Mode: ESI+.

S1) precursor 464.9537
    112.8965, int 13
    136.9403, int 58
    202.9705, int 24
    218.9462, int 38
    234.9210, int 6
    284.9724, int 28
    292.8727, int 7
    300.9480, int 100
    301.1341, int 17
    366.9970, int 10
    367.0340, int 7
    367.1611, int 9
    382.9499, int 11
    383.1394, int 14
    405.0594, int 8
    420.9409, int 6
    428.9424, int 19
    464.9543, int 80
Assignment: Reads as inorganic or metal-containing ion. Elutes at 29 s.

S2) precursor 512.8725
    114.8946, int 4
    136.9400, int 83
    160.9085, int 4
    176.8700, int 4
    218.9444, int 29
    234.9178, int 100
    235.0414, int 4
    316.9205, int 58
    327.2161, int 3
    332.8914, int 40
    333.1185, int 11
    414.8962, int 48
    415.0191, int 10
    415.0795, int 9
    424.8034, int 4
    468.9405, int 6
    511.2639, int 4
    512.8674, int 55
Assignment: Reads as inorganic or metal-containing ion. Elutes at 29 s.

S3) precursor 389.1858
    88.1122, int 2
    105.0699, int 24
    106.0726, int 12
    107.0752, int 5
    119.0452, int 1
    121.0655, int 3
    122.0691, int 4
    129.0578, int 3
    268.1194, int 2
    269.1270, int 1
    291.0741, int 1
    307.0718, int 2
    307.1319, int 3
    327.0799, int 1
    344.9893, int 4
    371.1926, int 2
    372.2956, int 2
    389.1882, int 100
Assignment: Fragments with one fitting formula: 121.0655 C8H9O+, 105.0699 C8H9+, 88.1122 C5H14N+. Elutes at 32 s.

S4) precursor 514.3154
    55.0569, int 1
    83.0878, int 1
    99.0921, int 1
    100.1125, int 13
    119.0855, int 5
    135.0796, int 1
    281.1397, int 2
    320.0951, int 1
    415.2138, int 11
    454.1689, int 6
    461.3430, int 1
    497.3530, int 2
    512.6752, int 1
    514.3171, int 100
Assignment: Fragments with one fitting formula: 119.0855 C9H11+, 100.1125 C6H14N+, 99.0921 C5H11N2+. Elutes at 36 s.

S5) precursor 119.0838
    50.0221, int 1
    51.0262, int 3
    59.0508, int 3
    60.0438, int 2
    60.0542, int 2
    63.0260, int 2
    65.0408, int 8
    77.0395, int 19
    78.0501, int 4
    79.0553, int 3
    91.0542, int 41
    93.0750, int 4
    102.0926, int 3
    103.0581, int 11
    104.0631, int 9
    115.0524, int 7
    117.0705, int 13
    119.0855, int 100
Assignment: Fragments with one fitting formula: 91.0542 C7H7+. Possible markers: 91.0542 (benzyl or tropylium). Elutes at 37 s.

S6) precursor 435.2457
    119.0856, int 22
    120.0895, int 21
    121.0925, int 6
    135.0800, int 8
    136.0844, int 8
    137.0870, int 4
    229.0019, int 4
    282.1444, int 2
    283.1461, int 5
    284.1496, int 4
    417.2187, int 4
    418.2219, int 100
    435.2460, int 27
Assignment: Candidate ion formulas, none certain: C19H39N4O3S2+, score 0.14; C21H36N2NaO6+, score 0.13. Fragments with one fitting formula: 119.0856 C9H11+. Elutes at 38 s.

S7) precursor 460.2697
    107.0865, int 1
    119.0857, int 30 C9H11+
    129.0549, int 1
    135.0814, int 8 C9H11O+
    281.1406, int 5 C18H19NO2+•
    295.1185, int 1
    397.1990, int 2
    415.2118, int 42 C24H31O6+
    443.2077, int 15
    460.2703, int 100 precursor
Assignment: Tentative composition C26H38NO6+. Elutes at 39 s.

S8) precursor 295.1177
    97.0274, int 4
    105.0679, int 12
    107.0866, int 5
    127.0387, int 4 C6H7O3+
    133.0642, int 100 C9H9O+
    149.0239, int 9 C8H5O3+
    151.0785, int 5
    161.0994, int 3
    162.0994, int 5
    204.1102, int 3
    222.1185, int 5
    231.2075, int 3
    249.2232, int 3
    253.1329, int 3
    277.1069, int 9 C15H17O5+
    277.2151, int 31
    278.1855, int 3
    295.1191, int 83 precursor
Assignment: Tentative composition C15H19O6+. A better scan would help confirm this. Elutes at 40 s.

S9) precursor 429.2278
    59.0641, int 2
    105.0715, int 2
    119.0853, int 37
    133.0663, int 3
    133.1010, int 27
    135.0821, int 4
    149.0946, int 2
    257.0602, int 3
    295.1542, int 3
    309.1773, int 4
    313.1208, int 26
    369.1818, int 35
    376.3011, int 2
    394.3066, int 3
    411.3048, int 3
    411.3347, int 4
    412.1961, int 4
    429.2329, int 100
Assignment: Fragments with one fitting formula: 133.1010 C10H13+, 119.0853 C9H11+. Elutes at 45 s.

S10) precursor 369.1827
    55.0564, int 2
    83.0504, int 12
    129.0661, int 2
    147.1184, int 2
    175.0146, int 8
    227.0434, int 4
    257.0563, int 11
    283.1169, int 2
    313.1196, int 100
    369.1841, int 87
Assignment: Candidate ion formulas, none certain: C21H25N2O4+, score 0.37. Losses from the precursor: C4H8 to 313.1196. Elutes at 48 s.

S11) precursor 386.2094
    83.0506, int 5
    175.0155, int 3
    227.0484, int 3
    257.0579, int 10 C11H14O5P+
    313.1212, int 80 C15H22O5P+
    369.1835, int 100 C19H30O5P+
    386.2101, int 20 precursor
Assignment: Tentative composition C19H33NO5P+. Elutes at 48 s.

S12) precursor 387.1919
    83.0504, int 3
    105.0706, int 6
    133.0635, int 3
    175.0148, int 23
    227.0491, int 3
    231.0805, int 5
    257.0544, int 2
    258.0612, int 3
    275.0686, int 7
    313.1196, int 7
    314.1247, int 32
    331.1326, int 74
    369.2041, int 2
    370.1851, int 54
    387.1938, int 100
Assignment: Tentative composition C21H27N2O5+. This ion alone may not settle the call. Elutes at 48 s.

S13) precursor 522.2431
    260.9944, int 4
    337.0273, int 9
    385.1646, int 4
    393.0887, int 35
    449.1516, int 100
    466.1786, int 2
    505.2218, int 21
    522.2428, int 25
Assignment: Candidate ion formulas, none certain: C29H36N3O4S+, score 0.09. Elutes at 52 s.

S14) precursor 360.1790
    105.0336, int 18 C7H5O+
    163.0754, int 100 C10H11O2+
    343.1564, int 23
    360.1818, int 8 precursor
Assignment: Tentatively Di(propylene glycol) dibenzoate, CC(COCC(C)OC(=O)c1ccccc1)OC(=O)c1ccccc1 or a related isomer (C20H22O5, [M+NH4]+). Elutes at 55 s.
Structure candidates for C20H22O5 [M+NH4]+, most likely first: Di(propylene glycol) dibenzoate, CC(COCC(C)OC(=O)c1ccccc1)OC(=O)c1ccccc1: 40% | 3-(3-benzoyloxypropoxy)propyl benzoate, O=C(OCCCOCCCOC(=O)c1ccccc1)c1ccccc1: 8% | 2-(2-benzoyloxypropoxy)propyl benzoate, CC(COC(=O)c1ccccc1)OCC(C)OC(=O)c1ccccc1: 4% | 2-(1-benzoyloxypropan-2-yloxy)propyl benzoate, CC(COC(=O)c1ccccc1)OC(C)COC(=O)c1ccccc1: 3% | something else: 45%

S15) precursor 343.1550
    105.0334, int 20 C7H5O+
    163.0749, int 100 C10H11O2+
    301.1431, int 3
    302.1449, int 9
    343.1534, int 17 precursor
Assignment: Tentatively Di(propylene glycol) dibenzoate, CC(COCC(C)OC(=O)c1ccccc1)OC(=O)c1ccccc1 (C20H22O5, [M+H]+). Likely class: Benzene and substituted derivatives. Elutes at 58 s.
Structure candidates for C20H22O5 [M+H]+, most likely first: Di(propylene glycol) dibenzoate, CC(COCC(C)OC(=O)c1ccccc1)OC(=O)c1ccccc1: 69% | 2-(2-benzoyloxypropoxy)propyl benzoate, CC(COC(=O)c1ccccc1)OCC(C)OC(=O)c1ccccc1: 9% | 3-(3-benzoyloxypropoxy)propyl benzoate, O=C(OCCCOCCCOC(=O)c1ccccc1)c1ccccc1: 8% | 2-(1-benzoyloxypropan-2-yloxy)propyl benzoate, CC(COC(=O)c1ccccc1)OC(C)COC(=O)c1ccccc1: 8% | something else: 6%

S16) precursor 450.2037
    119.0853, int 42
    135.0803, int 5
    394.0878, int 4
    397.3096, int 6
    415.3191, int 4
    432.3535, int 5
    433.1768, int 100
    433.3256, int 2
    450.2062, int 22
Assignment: Candidate ion formulas, none certain: C25H28N3O5+, score 0.71; C22H32N3O5S+, score 0.10; C23H33NO6P+, score 0.08. Under C25H28N3O5+: fragment formulas: 433.1768 C25H25N2O5+, 135.0803 C9H11O+, 119.0853 C9H11+. Losses from the precursor: NH3 to 433.1768. Elutes at 59 s.

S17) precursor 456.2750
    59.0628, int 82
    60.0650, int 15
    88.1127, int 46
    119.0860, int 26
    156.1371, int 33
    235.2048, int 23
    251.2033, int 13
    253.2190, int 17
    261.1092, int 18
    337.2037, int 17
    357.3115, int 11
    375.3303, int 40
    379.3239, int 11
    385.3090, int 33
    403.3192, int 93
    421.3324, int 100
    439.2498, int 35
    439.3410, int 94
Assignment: Fragments with one fitting formula: 119.0860 C9H11+, 88.1127 C5H14N+. Elutes at 59 s.

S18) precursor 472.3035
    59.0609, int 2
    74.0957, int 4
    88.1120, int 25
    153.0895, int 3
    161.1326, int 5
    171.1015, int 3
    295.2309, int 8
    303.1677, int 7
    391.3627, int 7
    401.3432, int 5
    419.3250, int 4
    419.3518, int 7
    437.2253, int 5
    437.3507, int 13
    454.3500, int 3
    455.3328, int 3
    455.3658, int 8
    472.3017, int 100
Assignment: Fragments with one fitting formula: 161.1326 C12H17+, 88.1120 C5H14N+, 74.0957 C4H12N+, 59.0609 C2H7N2+. Elutes at 59 s.

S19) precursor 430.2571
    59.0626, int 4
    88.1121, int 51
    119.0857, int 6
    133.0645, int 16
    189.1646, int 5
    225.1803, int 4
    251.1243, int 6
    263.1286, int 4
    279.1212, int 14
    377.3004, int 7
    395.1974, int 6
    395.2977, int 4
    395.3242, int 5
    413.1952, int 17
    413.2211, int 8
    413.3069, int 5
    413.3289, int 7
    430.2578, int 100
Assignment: Fragments with one fitting formula: 119.0857 C9H11+, 88.1121 C5H14N+. Elutes at 61 s.

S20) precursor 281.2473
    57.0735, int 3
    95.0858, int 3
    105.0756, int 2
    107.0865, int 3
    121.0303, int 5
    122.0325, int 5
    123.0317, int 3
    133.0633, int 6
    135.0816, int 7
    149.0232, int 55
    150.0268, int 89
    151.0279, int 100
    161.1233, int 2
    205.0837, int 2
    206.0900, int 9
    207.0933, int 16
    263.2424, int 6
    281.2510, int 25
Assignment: Tentative composition C18H33O2+. The call may need more than this one scan. Much of the strong signal is not assigned to this ion. Elutes at 63 s.

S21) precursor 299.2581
    57.0724, int 6
    71.0882, int 5
    81.0694, int 5 C6H9+
    96.9504, int 4
    97.1004, int 6 C7H13+
    109.1024, int 9
    127.1119, int 4 C8H15O+
    130.9384, int 15
    133.1004, int 4 C10H13+
    141.1245, int 6
    187.0006, int 22
    235.2392, int 5
    243.0615, int 11
    245.2287, int 10
    253.2526, int 7 C17H33O+
    263.2413, int 9
    281.2489, int 100 C18H33O2+
    299.2595, int 55 precursor
Assignment: Ion C18H35O3+, likely [M+H]+ of C18H34O3; structure open. A better scan would help confirm this. Elutes at 63 s.
Structure candidates for C18H34O3 [M+H]+, most likely first: 10-Oxooctadecanoic acid, CCCCCCCCC(=O)CCCCCCCCC(=O)O: 10% | 12-Oxooctadecanoic acid, CCCCCCC(=O)CCCCCCCCCCC(=O)O: 6% | 4-Oxooctadecanoic acid, CCCCCCCCCCCCCCC(=O)CCC(=O)O: 3% | something else: 81%

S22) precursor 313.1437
    65.0395, int 2
    91.0552, int 79 C7H7+
    121.0289, int 3
    149.0228, int 100 C8H5O3+
    205.0856, int 29 C12H13O3+
    239.0703, int 5 C15H11O3+
    313.1441, int 38 precursor
Assignment: Likely Benzyl butyl phthalate, CCCCOC(=O)c1ccccc1C(=O)OCc1ccccc1 or a close isomer (C19H20O4, [M+H]+). Elutes at 63 s.
Structure candidates for C19H20O4 [M+H]+, most likely first: Benzyl butyl phthalate, CCCCOC(=O)c1ccccc1C(=O)OCc1ccccc1: 45% | something else: 55%

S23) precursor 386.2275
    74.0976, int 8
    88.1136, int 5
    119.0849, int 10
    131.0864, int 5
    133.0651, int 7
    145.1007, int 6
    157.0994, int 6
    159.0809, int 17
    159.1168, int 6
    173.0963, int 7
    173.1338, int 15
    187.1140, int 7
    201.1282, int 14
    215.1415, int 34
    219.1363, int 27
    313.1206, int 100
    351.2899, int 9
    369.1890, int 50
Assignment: Fragments with one fitting formula: 159.1168 C12H15+, 145.1007 C11H13+, 131.0864 C10H11+, 119.0849 C9H11+. Elutes at 64 s.

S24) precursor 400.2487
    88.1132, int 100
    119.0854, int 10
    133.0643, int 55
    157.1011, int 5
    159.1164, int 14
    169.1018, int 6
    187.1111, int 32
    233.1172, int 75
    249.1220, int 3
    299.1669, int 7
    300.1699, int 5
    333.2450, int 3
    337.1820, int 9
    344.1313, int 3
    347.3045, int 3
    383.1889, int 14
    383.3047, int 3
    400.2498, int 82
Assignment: Fragments with one fitting formula: 169.1018 C13H13+, 159.1164 C12H15+, 119.0854 C9H11+. Elutes at 64 s.

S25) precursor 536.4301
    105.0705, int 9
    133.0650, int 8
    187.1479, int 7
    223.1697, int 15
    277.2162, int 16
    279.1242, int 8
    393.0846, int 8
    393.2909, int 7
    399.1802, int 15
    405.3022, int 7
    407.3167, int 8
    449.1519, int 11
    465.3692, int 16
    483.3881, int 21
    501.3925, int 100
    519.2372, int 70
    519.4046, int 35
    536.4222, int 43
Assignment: Losses from the precursor: NH3 to 519.4046, H2O + NH3 to 501.3925. Fragments with one fitting formula: 105.0705 C8H9+. Elutes at 65 s.

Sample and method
Organism: Homo sapiens
Run details: neuropathy: present; clinical group: diabetic; material: plasma; method: reversed-phase LC-MS positive mode QTOF
Project: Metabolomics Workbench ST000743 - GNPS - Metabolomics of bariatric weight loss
Keywords: Metabolomics Workbench, ST000743, MS analysis
